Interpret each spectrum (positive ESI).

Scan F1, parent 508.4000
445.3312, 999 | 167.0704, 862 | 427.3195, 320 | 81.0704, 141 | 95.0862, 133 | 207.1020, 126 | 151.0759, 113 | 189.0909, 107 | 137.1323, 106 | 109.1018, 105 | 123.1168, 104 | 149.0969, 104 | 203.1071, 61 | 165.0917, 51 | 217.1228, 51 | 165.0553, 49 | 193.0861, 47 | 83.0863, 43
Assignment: Fragments with one fitting formula: 165.0917 C10H13O2+, 151.0759 C9H11O2+, 149.0969 C10H13O+, 137.1323 C10H17+, 123.1168 C9H15+, 109.1018 C8H13+, 95.0862 C7H11+, 81.0704 C6H9+. No confident formula. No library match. tR 413 s.

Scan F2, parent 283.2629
233.2264, 999 (C17H29+) | 135.1170, 640 (C10H15+) | 251.2370, 557 (C17H31O+) | 97.1017, 530 (C7H13+) | 95.0860, 513 (C7H11+) | 121.1015, 502 (C9H13+) | 81.0705, 451 (C6H9+) | 83.0863, 448 (C6H11+) | 149.1324, 434 (C11H17+) | 107.0860, 366 (C8H11+) | 109.1016, 265 (C8H13+) | 93.0704, 254 (C7H9+) | 97.0652, 242 (C6H9O+) | 163.1480, 207 | 123.1171, 191 (C9H15+) | 111.1171, 188 (C8H15+) | 111.0808, 183 (C7H11O+) | 139.1120, 145 (C9H15O+) | 177.1642, 139 | 283.2623, 134 (precursor) | 125.0963, 112 (C8H13O+) | 79.0550, 107 (C6H7+) | 242.2482, 97 | 153.1273, 96 (C10H17O+) | 85.1018, 92 (C6H13+) | 151.1487, 87 (C11H19+) | 241.8843, 72 | 137.1328, 66 (C10H17+) | 231.9007, 63 | 191.1797, 57 | 129.0907, 48 (C7H13O2+) | 181.1587, 47 (C12H21O+) | 208.8830, 45 | 83.0497, 44 (C5H7O+) | 167.1428, 43 (C11H19O+) | 259.8928, 43
Assignment: Composition C18H35O2+; not identified further. Class: Fatty Acyls. tR 435 s.

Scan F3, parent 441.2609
155.0105, 999 (C3H8O5P+) | 98.9847, 463 (H4O4P+) | 229.0474, 165 (C6H14O7P+) | 173.0213, 135 (C3H10O6P+) | 97.1018, 78 (C7H13+) | 83.0862, 50 (C6H11+)
Assignment: A weak lead: LPG O-14:1, C20H41O8P, [M+H]+. tR 431 s.

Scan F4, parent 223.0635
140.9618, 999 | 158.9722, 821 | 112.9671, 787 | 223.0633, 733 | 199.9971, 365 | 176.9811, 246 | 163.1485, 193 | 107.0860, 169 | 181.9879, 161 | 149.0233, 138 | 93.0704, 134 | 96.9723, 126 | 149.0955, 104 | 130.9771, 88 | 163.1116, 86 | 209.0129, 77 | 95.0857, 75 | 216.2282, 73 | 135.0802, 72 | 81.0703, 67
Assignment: Fragments with one fitting formula: 107.0860 C8H11+, 95.0857 C7H11+, 93.0704 C7H9+, 81.0703 C6H9+. No confident formula. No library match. tR 435 s.

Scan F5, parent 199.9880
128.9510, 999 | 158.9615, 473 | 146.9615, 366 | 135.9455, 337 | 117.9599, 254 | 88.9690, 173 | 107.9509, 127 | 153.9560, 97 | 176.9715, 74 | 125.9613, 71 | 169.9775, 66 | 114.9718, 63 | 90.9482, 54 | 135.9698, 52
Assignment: Reads as inorganic or metal-containing ion. tR 405 s.

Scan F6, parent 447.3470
447.3476, 999 (precursor) | 195.0653, 120 (C10H11O4+) | 223.0968, 106 (C12H15O4+) | 237.1121, 95 (C13H17O4+) | 209.0811, 80 (C11H13O4+) | 251.1286, 79 (C14H19O4+) | 149.0965, 56 (C10H13O+) | 151.0755, 39 (C9H11O2+) | 265.1430, 35 | 191.1068, 33 (C12H15O2+) | 181.0494, 27 (C9H9O4+) | 177.0910, 23 (C11H13O2+) | 165.0910, 22 (C10H13O2+) | 293.1748, 19 (C17H25O4+) | 205.1222, 18 (C13H17O2+) | 321.2057, 17 (C19H29O4+) | 279.1610, 17 | 97.1017, 15 (C7H13+) | 167.0703, 14 (C9H11O3+) | 335.2227, 14 (C20H31O4+) | 307.1887, 13 | 95.0862, 12 (C7H11+) | 317.1209, 11 | 81.0705, 10 (C6H9+) | 119.0863, 9 (C9H11+) | 230.1643, 8 | 135.0805, 8 (C9H11O+) | 95.0137, 7 (C5H3O2+)
Assignment: Best ion formula, uncertain: C28H47O4+. tR 427 s.

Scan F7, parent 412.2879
150.0584, 999 (C5H12NO2S+) | 104.0533, 499 (C4H10NS+) | 133.0320, 419 (C5H9O2S+) | 364.2847, 193 (C22H38NO3+) | 81.0706, 57 (C6H9+) | 95.0861, 50 (C7H11+) | 318.2799, 48 (C21H36NO+)
Assignment: A weak lead: FA 18:2 amide of methionine, C23H41NO3S, [M+H]+. tR 434 s.

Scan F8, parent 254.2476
254.2479, 999 (precursor) | 83.0862, 432 (C6H11+) | 219.2109, 410 (C16H27+) | 97.1017, 366 (C7H13+) | 237.2213, 322 (C16H29O+) | 135.1170, 263 (C10H15+) | 95.0861, 231 (C7H11+) | 81.0706, 229 (C6H9+) | 149.1327, 201 | 121.1015, 192 (C9H13+) | 100.0762, 158 (C5H10NO+) | 114.0917, 157 (C6H12NO+) | 109.1016, 148 (C8H13+) | 107.0860, 131 (C8H11+) | 97.0653, 127 (C6H9O+) | 111.1173, 120 (C8H15+) | 111.0809, 119 (C7H11O+) | 163.1483, 116 | 93.0705, 110 (C7H9+) | 123.1172, 100 (C9H15+) | 128.1072, 97 (C7H14NO+) | 125.0963, 86 (C8H13O+) | 86.0607, 77 (C4H8NO+) | 137.1326, 77 (C10H17+) | 177.1642, 73 (C13H21+) | 139.1121, 70 (C9H15O+) | 153.1274, 54 (C10H17O+) | 79.0549, 53 (C6H7+) | 85.1018, 49 (C6H13+) | 142.1232, 48 (C8H16NO+) | 195.1747, 40 (C13H23O+) | 125.1327, 37 (C9H17+) | 156.1384, 37 (C9H18NO+) | 167.1430, 33 (C11H19O+) | 184.1694, 29 (C11H22NO+) | 212.2377, 29 (C14H30N+)
Assignment: Likely formula C16H31NO ([M+H]+, ion C16H32NO+). Class: Fatty Acyls. tR 403 s.

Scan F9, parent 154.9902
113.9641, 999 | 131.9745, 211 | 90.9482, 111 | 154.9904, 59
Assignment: Likely iron adduct ion: FeC4H7N2O+. tR 432 s.

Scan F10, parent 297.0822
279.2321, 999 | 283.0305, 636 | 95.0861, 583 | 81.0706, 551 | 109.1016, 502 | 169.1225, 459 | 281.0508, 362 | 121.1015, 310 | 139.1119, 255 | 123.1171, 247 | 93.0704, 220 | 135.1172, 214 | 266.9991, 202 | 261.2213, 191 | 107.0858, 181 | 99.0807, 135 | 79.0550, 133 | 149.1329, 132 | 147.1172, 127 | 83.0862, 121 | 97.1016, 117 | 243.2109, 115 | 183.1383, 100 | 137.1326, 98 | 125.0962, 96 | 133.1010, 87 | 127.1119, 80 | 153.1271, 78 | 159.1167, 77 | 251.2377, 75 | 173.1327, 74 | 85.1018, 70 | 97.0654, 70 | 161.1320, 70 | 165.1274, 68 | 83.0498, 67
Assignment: Fragments with one fitting formula: 97.0654 C6H9O+, 95.0861 C7H11+, 93.0704 C7H9+, 85.1018 C6H13+, 83.0862 C6H11+, 83.0498 C5H7O+, 81.0706 C6H9+. No confident formula. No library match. tR 398 s.

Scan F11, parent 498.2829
313.2739, 999 (C19H37O3+) | 88.0399, 420 (C3H6NO2+) | 155.0105, 307 (C3H8O5P+) | 106.0503, 198 (C3H8NO3+) | 393.2411, 148 (C19H38O6P+) | 98.9848, 94 (H4O4P+) | 326.2692, 90 (C19H36NO3+) | 95.0861, 72 (C7H11+) | 173.0210, 48 (C3H10O6P+) | 85.1017, 47 (C6H13+) | 109.1017, 43 (C8H13+) | 81.0707, 42 (C6H9+)
Assignment: A weak lead: LPS 16:0, C22H44NO9P, [M+H]+. tR 402 s.

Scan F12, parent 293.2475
81.0706, 999 (C6H9+) | 95.0861, 942 (C7H11+) | 109.1016, 459 (C8H13+) | 293.2472, 308 (precursor) | 123.1173, 290 (C9H15+) | 261.2207, 177 | 121.1015, 169 (C9H13+) | 107.0859, 160 (C8H11+) | 137.1325, 155 (C10H17+) | 243.2102, 145 | 135.1169, 143 (C10H15+) | 93.0706, 135 (C7H9+) | 173.1324, 134 | 159.1170, 118 (C12H15+) | 149.1326, 98 (C11H17+) | 131.0860, 94 (C10H11+) | 79.0551, 91 (C6H7+) | 161.1331, 84 (C12H17+) | 145.1018, 80 (C11H13+) | 187.1484, 77 | 151.1487, 74 (C11H19+) | 163.1122, 69 (C11H15O+) | 149.0965, 69 (C10H13O+) | 163.1485, 62 (C12H19+) | 83.0864, 58 (C6H11+) | 119.0859, 58 (C9H11+) | 177.1282, 58 (C12H17O+) | 91.0551, 58 (C7H7+) | 177.1645, 57 (C13H21+) | 133.1019, 56 (C10H13+) | 219.2116, 55 (C16H27+) | 147.1178, 54 (C11H15+) | 97.1019, 53 (C7H13+) | 165.1280, 46 (C11H17O+) | 179.1436, 42 (C12H19O+)
Assignment: A weak lead: FA 18:3 methyl ester, C19H32O2, [M+H]+. tR 420 s.

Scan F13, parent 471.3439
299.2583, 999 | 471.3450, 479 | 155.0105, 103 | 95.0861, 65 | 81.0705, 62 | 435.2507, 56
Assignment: Fragments with one fitting formula: 95.0861 C7H11+, 81.0705 C6H9+. Tentative formulas, best first: C28H48NaO4+ (82% of fragment height). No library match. tR 433 s.

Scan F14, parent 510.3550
355.3207, 999 (C22H43O3+) | 149.0962, 160 (C10H13O+) | 76.0767, 119 (C3H10NO+) | 510.3570, 80 (precursor) | 95.0861, 71 (C7H11+) | 85.1020, 54 (C6H13+)
Assignment: Best ion formula, uncertain: C25H53NO7P+. tR 400 s.
Structure candidates for C25H52NO7P [M+H]+, most likely first: CCCCCCCCCCCCCCCCCCC(=O)OCC(O)COP(=O)(O)OCCNC (in silico) 0.13; not listed 0.87

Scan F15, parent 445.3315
167.0704, 999 (C9H11O3+) | 165.0912, 621 (C10H13O2+) | 445.3318, 312 (precursor) | 95.0861, 289 (C7H11+) | 151.0755, 284 (C9H11O2+) | 81.0705, 225 (C6H9+) | 149.0963, 180 (C10H13O+) | 123.1171, 150 (C9H15+) | 427.3160, 143 | 109.1017, 142 (C8H13+) | 207.1018, 109 (C12H15O3+) | 189.0911, 103 (C12H13O2+) | 177.0914, 86 (C11H13O2+) | 165.0543, 85 (C9H9O3+) | 203.1074, 83 (C13H15O2+) | 137.1327, 71 (C10H17+) | 193.0865, 66 (C11H13O3+) | 93.0705, 61 (C7H9+) | 205.1214, 61 | 191.1071, 61 (C12H15O2+) | 149.1324, 54 (C11H17+) | 97.1015, 54 (C7H13+) | 137.0603, 50 (C8H9O2+) | 179.1069, 47 (C11H15O2+) | 189.1280, 46 (C13H17O+) | 175.0747, 46 | 83.0861, 43 (C6H11+) | 217.1228, 41 (C14H17O2+)
Assignment: Best ion formula, uncertain: C28H45O4+. tR 410 s.

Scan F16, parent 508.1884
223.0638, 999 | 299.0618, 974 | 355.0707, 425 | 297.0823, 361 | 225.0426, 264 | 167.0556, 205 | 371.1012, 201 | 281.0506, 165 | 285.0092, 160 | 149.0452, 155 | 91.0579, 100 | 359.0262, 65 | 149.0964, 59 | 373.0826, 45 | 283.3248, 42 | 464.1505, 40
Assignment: Fragments with one fitting formula: 149.0964 C10H13O+, 149.0452 C5H9O5+. No confident formula. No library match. tR 436 s.

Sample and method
Organism or sample type: Mus musculus
Instrument: Q Exactive
Material: feces
Time: day 4
Health: healthy
Extract: methanol-water (4:1)
Method: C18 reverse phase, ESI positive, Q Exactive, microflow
Treatment: iron-deficient diet
Diet phase: returned to normal diet
Study: 09182020 Mouse diet study microflow
MassIVE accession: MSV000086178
